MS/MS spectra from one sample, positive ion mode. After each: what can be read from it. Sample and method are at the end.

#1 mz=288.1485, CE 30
++++ (>50%):
288.148 [C11H22N5O2S+ precursor] 229.100 [C10H17N2O2S+]
+++ (20-50%):
271.122 [C11H19N4O2S+] 178.929 55.019 [C3H3O+]
++ (5-20%):
286.206 230.104 228.116 [C10H18N3OS+] 222.955 215.085 [C9H15N2O2S+] 204.945 181.097 [C9H13N2O2+] 180.925 118.962 89.108 [C4H13N2+] 84.081 [C5H10N+] 72.081 [C4H10N+]
+ (<5%):
286.187 272.126 179.932 176.092 153.102 150.934 130.086 129.139 [C7H17N2+] 112.087 111.117 90.968 70.066 69.071 60.056
-> Ion C11H22N5O2S+, likely [M+H]+ of C11H21N5O2S; structure open. RT = 13.2 min.
Candidates for C11H21N5O2S [M+H]+, with the chance of each: CSCCC1NC(=O)C(CCCNC(=N)N)NC1=O (in silico), p=0.19; other, p=0.81

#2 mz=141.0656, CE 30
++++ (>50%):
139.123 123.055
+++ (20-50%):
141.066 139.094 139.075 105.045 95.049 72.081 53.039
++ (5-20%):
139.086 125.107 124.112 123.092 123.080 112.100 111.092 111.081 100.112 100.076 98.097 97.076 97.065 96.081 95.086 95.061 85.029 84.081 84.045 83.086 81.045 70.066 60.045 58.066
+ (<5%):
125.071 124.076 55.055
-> Ion C6H9N2O2+, likely [M+H]+ of C6H8N2O2; structure open. The spectrum may be mixed. RT = 13.2 min

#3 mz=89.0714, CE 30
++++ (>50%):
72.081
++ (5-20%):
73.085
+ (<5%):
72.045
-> Ion formula C3H9N2O+; adduct and structure open. This scan alone may not settle the call. Some main peaks are unassigned, so the spectrum may be mixed. The spectrum may be mixed. RT = 13.2 min

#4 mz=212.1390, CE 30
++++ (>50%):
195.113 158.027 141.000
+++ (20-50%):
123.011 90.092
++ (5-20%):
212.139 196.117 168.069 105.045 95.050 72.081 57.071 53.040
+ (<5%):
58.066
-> Tentative composition C10H18N3O2+. The spectrum may be mixed. RT = 13.2 min

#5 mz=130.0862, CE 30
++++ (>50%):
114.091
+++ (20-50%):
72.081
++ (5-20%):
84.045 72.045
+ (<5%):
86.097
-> Ion C6H12NO2+, likely [M+H]+ of C6H11NO2; structure open. The spectrum may be mixed. RT = 13.3 min

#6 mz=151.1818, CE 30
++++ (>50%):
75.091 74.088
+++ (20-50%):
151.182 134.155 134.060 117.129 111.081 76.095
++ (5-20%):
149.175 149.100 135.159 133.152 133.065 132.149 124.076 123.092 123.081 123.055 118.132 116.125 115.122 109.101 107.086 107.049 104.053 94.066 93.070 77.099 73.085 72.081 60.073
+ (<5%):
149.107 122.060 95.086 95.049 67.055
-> Losses from the precursor: NH3 to 134.155. No formula scored well. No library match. RT = 13.3 min

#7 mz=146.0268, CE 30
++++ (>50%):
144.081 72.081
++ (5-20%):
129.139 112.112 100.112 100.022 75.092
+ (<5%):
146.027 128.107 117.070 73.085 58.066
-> Tentative composition C5H8NO2S+. Some main peaks are unassigned, so the spectrum may be mixed. The spectrum may be mixed. RT = 13.3 min

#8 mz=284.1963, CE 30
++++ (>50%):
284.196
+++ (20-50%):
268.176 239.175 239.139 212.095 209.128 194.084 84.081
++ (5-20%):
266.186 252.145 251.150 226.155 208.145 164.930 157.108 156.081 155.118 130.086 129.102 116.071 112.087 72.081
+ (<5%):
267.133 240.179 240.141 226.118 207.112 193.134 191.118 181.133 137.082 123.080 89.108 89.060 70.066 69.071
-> Losses from the precursor: H2O to 266.186, CH3NO to 239.175, C2H7N to 239.139. By mass alone: 116.071 C5H10NO2+, 89.108 C4H13N2+, 89.060 C4H9O2+, 84.081 C5H10N+, 72.081 C4H10N+, 70.066 C4H8N+, 69.071 C5H9+. Often a marker: 84.081 (lysine or pipecolate immonium); isomers are possible. No formula scored well. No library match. RT = 13.3 min

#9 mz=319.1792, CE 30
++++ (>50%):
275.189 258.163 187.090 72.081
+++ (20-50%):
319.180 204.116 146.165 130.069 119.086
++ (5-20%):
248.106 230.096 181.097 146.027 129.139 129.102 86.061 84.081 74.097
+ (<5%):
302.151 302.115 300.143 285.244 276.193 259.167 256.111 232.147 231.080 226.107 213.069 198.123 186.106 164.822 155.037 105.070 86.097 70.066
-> Losses from the precursor: CO2 to 275.189. Ranked ion formulas (unconfirmed): C13H27N4O3S+ (score 0.83, explains 95%). Top candidate: [M+H]+ of C13H26N4O3S. If C13H27N4O3S+: main product ions: 275.189 C12H27N4OS+, 258.163 C12H24N3OS+, 248.106 C9H18N3O3S+, 230.096 C9H16N3O2S+, 204.116 C8H18N3OS+, 198.123 C9H16N3O2+, 187.090 C8H15N2OS+, 181.097 C9H13N2O2+, 146.165 C7H20N3+, 146.027 C5H8NO2S+, 130.069 C6H12NS+, 129.139 C7H17N2+, 129.102 C6H13N2O+, 119.086 C9H11+, 86.061 C4H8NO+, 84.081 C5H10N+, 74.097 C4H12N+, 72.081 C4H10N+. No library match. RT = 13.3 min

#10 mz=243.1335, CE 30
++++ (>50%):
243.134 [C11H19N2O4+ precursor]
+++ (20-50%):
153.102 [C8H13N2O+]
++ (5-20%):
224.139 207.113 [C11H15N2O2+] 171.113 [C8H15N2O2+] 169.097 [C8H13N2O2+] 84.081 [C5H10N+] 70.066 [C4H8N+]
+ (<5%):
241.153 241.118 227.139 226.180 226.107 [C11H16NO4+] 225.123 [C11H17N2O3+] 213.123 208.116 200.139 197.128 195.113 185.092 [C8H13N2O3+] 183.113 [C9H15N2O2+] 181.096 [C9H13N2O2+] 179.118 154.105 152.094 [C8H12N2O+•] 137.096 129.102 [C6H13N2O+] 125.107 [C7H13N2+] 124.935 121.101 112.087 109.101 86.097 [C5H12N+] 84.045 73.029 [C3H5O2+] 72.081 [C4H10N+]
-> Tentative composition C11H19N2O4+. RT = 13.4 min

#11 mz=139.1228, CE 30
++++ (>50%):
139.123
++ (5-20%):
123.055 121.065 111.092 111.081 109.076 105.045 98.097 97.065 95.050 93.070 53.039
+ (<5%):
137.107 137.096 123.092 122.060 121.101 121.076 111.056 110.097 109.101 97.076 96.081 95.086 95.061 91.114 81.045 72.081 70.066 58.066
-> Tentative composition C8H15N2+. The spectrum may be mixed. RT = 13.4 min

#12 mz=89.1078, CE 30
++++ (>50%):
72.081 [C4H10N+]
+ (<5%):
73.085
-> Ion C4H13N2+, likely [M+H]+ of C4H12N2; structure open. RT = 13.4 min.
Candidates for C4H12N2 [M+H]+, with the chance of each: Putrescine, NCCCCN, p=0.45; other, p=0.55

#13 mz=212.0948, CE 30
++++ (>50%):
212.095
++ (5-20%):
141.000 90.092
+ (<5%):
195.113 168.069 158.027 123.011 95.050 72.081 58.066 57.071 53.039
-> Tentative composition C7H18NO4S+. RT = 13.4 min

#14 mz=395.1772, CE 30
++++ (>50%):
378.151 [C15H28N3O4S2+] 169.097 [C8H13N2O2+] 72.081 [C4H10N+]
+++ (20-50%):
395.177 [C15H31N4O4S2+ precursor] 324.104 [C11H22N3O4S2+] 307.077 [C11H19N2O4S2+] 240.170 [C12H22N3O2+] 75.092 [C3H11N2+]
++ (5-20%):
380.160 379.154 308.081 222.160 [C12H20N3O+] 222.025 [C7H12NO3S2+] 201.069 [C8H13N2O2S+] 170.100 129.139 [C7H17N2+] 127.086 [C6H11N2O+] 84.081 [C5H10N+] 58.066 [C3H8N+]
+ (<5%):
326.111 325.107 306.093 [C11H20N3O3S2+] 257.197 241.174 218.096 180.014 171.104 168.113 [C8H14N3O+] 156.126 139.123 113.060 112.112 [C7H14N+] 110.097 [C7H12N+] 89.108 73.085
-> Ion C15H31N4O4S2+, likely [M+H]+ of C15H30N4O4S2; structure open. RT = 13.4 min

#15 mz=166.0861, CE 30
++++ (>50%):
120.081 [C8H10N+]
++ (5-20%):
166.086 [C9H12NO2+ precursor] 150.091 149.060 [C9H9O2+] 147.080 140.034 137.096 137.060 [C8H9O2+] 124.087 121.084 119.086 95.049 [C6H7O+]
+ (<5%):
150.055 [C8H8NO2+] 149.071 149.023 139.086 131.049 [C9H7O+] 123.117 123.080 [C8H11O+] 123.044 122.097 121.101 121.065 118.981 109.065 107.086 72.082
-> Ion C9H12NO2+, likely [M+H]+ of C9H11NO2; structure open. RT = 13.4 min.
Candidates for C9H11NO2 [M+H]+, with the chance of each: Phenylalanine, NC(Cc1ccccc1)C(=O)O, p=0.10; other, p=0.90

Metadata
Organism: Mus musculus gut microbiota
Instrument: Thermo Q Exactive Orbitrap
Material: culture medium of fecal microbiota
Time: 24 h
Dose: 4 g/L
Method: HILIC positive mode
Treatment: 13C-cellulose
This injection: matrix: Media
Data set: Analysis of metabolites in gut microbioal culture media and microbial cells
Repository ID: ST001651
